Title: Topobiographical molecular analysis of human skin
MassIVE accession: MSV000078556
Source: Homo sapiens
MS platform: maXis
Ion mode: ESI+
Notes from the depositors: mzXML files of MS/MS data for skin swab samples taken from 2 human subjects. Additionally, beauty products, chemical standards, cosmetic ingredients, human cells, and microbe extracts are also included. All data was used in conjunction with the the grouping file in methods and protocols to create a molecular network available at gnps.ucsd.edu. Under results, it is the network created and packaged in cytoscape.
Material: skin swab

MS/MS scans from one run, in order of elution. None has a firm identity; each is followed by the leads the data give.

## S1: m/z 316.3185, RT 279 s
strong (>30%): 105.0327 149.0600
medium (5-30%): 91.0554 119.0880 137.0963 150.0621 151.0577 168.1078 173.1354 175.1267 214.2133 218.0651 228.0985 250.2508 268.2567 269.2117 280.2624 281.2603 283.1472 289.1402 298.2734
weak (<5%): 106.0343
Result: Best ion formula, uncertain: C19H42NO2+. This scan alone may not settle the call.

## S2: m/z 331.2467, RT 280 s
strong (>30%): 105.0326 [C7H5O+] 149.0583 [C9H9O2+] 316.2849
medium (5-30%): 109.0986 125.0982 129.0629 143.1025 150.0658 157.0864 [C8H13O3+] 171.1012 [C9H15O3+] 177.1628 [C13H21+] 189.1098 [C9H17O4+] 215.1799 [C16H23+] 223.1710 279.1978 280.2643 298.2715 324.1685 328.1793
weak (<5%): 133.0826 237.2141 279.2373
Result: [M+H]+ of C18H34O5; best candidate, uncertain: 9-(9-hydroxynonoxy)-9-oxononanoic acid, O=C(O)CCCCCCCC(=O)OCCCCCCCCCO. This scan alone may not settle the call.
Structure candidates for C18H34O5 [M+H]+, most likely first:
  9-(9-hydroxynonoxy)-9-oxononanoic acid, O=C(O)CCCCCCCC(=O)OCCCCCCCCCO (0.56)
  something else (0.44)

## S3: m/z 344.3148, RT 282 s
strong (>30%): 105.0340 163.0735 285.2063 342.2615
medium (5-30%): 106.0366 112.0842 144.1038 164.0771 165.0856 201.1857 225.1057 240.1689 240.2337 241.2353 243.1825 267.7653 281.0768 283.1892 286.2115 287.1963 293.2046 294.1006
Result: Best ion formula, uncertain: C20H42NO3+. This scan alone may not settle the call. Some main peaks are unassigned, so the spectrum may be mixed.

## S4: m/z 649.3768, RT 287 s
strong (>30%): 111.0446 [C6H7O2+] 155.0700 [C8H11O3+] 173.0806 [C8H13O4+] 217.1066 [C10H17O5+] 337.1029
medium (5-30%): 101.0592 [C5H9O2+] 113.0614 127.0750 [C7H11O2+] 149.0568 [C7H10NaO2+] 156.0724 193.0769 199.0919 [C8H16NaO4+] 261.1374 338.1063 344.1341 433.2065 [C18H34NaO10+] 486.4754 516.8284 605.2775 606.2820 612.3397 647.3793
Result: Best ion formula, uncertain: C30H58NaO13+. The call may need more than this one scan.
Structure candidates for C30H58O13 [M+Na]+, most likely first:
  CCCCCCCCCC(=O)OCCOCCOCCOCCOCCOCCOCCOCCOCCOCC(=O)O (0.37)
  something else (0.63)

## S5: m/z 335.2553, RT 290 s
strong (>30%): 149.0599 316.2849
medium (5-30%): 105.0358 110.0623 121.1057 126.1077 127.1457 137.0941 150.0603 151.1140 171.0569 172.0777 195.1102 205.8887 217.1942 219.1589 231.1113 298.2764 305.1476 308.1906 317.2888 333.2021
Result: Best ion formula, uncertain: C19H36NaO3+. Another ion of the same compound would help confirm this.

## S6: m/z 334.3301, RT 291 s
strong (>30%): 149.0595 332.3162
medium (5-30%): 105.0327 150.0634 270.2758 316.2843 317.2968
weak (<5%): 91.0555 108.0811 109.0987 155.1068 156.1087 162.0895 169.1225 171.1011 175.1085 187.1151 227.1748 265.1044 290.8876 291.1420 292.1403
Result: Best ion formula, uncertain: C19H44NO3+. Another ion of the same compound would help confirm this.

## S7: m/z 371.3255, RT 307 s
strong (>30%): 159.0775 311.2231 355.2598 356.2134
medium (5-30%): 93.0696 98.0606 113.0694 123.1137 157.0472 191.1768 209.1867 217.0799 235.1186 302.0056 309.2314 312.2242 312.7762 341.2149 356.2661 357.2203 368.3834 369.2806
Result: Best ion formula, uncertain: C21H43N2O3+. This scan alone may not settle the call.

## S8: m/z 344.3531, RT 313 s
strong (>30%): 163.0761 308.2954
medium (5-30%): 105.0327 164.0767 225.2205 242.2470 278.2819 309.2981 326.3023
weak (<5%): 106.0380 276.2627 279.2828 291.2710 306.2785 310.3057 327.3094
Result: Best ion formula, uncertain: C21H46NO2+. This scan alone may not settle the call. Some main peaks are unassigned, so the spectrum may be mixed.

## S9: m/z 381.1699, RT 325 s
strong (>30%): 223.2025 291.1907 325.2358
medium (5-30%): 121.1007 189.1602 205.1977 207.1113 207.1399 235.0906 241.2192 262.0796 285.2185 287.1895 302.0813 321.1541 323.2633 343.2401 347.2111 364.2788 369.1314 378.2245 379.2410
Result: Best ion formula, uncertain: C21H26NaO5+. Another ion of the same compound would help confirm this.

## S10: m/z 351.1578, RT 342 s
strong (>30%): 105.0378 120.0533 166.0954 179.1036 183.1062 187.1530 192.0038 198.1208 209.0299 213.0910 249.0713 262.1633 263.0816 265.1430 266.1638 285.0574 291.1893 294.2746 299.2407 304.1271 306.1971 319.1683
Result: Best ion formula, uncertain: C20H24NaO4+. Another ion of the same compound would help confirm this.

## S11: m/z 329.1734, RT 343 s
strong (>30%): 149.0584 [C9H9O2+]
medium (5-30%): 99.9836 105.0336 [C7H5O+] 113.1264 119.0485 [C8H7O+] 119.0772 123.0825 140.0358 148.1179 151.1139 163.0760 [C10H11O2+] 171.0047 173.1355 179.8067 182.0880 238.8336 276.2016 287.0919 291.1960 297.2116 309.1697 319.1656
Result: Best ion formula, uncertain: C20H25O4+.

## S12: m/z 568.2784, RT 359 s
strong (>30%): 149.0591 [C9H9O2+] 193.0864 [C11H13O3+] 341.1017
medium (5-30%): 105.0329 [C7H5O+] 150.0621 194.0884 342.1043 [C11H20NO11+] 385.1297
weak (<5%): 106.0386 551.1938
Result: Best ion formula, uncertain: C28H42NO11+.

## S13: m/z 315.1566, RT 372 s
strong (>30%): 105.0335 [C7H5O+] 149.0588 [C9H9O2+]
medium (5-30%): 91.0548 [C7H7+] 95.0870 106.0335 107.0730 109.1049 139.0119 149.0206 150.0615 150.9796 181.1583 232.9435 233.1590 243.1826 245.2222 246.2211 256.0923 257.1656 263.2410 271.0090 304.1515
Result: Best ion formula, uncertain: C19H23O4+. This scan alone may not settle the call.

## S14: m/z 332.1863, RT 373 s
strong (>30%): 149.0595 [C9H9O2+]
medium (5-30%): 91.0533 [C7H7+] 105.0340 [C7H5O+] 106.0372 149.0243 150.0626 317.2719
weak (<5%): 97.0611 105.0664 121.0116 126.8634 134.1006 135.1156 138.9885 195.0907 213.2101 254.8593 262.1442 [C15H20NO3+] 297.2563 321.9495
Result: Best ion formula, uncertain: C19H26NO4+.

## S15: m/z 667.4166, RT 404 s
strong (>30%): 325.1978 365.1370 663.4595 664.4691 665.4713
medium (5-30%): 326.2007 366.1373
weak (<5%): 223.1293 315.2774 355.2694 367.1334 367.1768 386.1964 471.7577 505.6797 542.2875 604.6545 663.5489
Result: Best ion formula, uncertain: C38H60NaO8+. Another ion of the same compound would help confirm this. Some main peaks are unassigned, so the spectrum may be mixed.

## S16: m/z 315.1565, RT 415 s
strong (>30%): 105.0335 [C7H5O+] 149.0594 [C9H9O2+]
medium (5-30%): 77.8940 150.0634 177.0923 239.1224 [C11H20NaO4+] 295.0868
weak (<5%): 106.0356 112.9024 151.0634 209.1103 234.8894 281.2034 313.3528
Result: Best ion formula, uncertain: C17H24NaO4+.
Structure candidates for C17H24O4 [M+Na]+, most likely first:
  2-octanoyloxyethyl benzoate, CCCCCCCC(=O)OCCOC(=O)c1ccccc1 (0.20)
  2-(2-ethylhexanoyloxy)ethyl benzoate, CCCCC(CC)C(=O)OCCOC(=O)c1ccccc1 (0.05)
  something else (0.75)

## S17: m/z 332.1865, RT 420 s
strong (>30%): 149.0592 [C9H9O2+]
medium (5-30%): 105.0331 [C7H5O+] 150.0629
weak (<5%): 106.0367 107.0380 133.0894 151.0618 151.0942 [C6H15O4+] 173.0099 235.0540 303.2540 332.1857 [C19H26NO4+ (precursor)]
Result: Best ion formula, uncertain: C19H26NO4+. This scan alone may not settle the call.

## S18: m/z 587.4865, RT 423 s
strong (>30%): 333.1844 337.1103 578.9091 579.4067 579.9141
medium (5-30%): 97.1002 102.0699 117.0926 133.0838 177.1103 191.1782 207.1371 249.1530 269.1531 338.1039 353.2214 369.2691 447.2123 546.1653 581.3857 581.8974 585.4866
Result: Best ion formula, uncertain: C34H67O7+. This scan alone may not settle the call.

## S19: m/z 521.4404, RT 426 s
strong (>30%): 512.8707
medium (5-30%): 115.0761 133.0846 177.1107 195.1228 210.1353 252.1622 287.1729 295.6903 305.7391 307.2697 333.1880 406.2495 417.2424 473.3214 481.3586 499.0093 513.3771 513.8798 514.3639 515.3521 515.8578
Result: Best ion formula, uncertain: C29H61O7+.

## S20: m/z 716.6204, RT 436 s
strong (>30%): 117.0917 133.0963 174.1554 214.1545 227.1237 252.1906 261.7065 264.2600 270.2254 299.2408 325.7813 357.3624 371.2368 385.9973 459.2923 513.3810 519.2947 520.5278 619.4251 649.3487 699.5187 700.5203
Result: Best ion formula, uncertain: C45H82NO5+.

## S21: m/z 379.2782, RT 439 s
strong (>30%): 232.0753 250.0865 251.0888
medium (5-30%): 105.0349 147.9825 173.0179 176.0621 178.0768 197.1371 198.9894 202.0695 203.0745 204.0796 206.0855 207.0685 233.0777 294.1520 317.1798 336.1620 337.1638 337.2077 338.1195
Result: Best ion formula, uncertain: C21H40NaO4+. Another ion of the same compound would help confirm this. Some main peaks are unassigned, so the spectrum may be mixed.

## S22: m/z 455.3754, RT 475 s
strong (>30%): 115.1107 [C7H15O+] 173.1539 [C10H21O2+] 231.1963 [C13H27O3+] 233.1756 [C12H25O4+]
medium (5-30%): 117.0901 [C6H13O2+] 174.1548 175.1300 [C9H19O3+] 185.1338 203.1623 [C11H23O3+] 214.1548 241.1998 243.1780 269.7176 272.1945 289.2333 [C16H33O4+] 291.2216 301.2100 347.2757 [C19H39O5+] 361.3260 [C21H45O4+] 429.2886 452.8455 453.3549
Result: Best ion formula, uncertain: C27H51O5+. Possibly formed in the source.
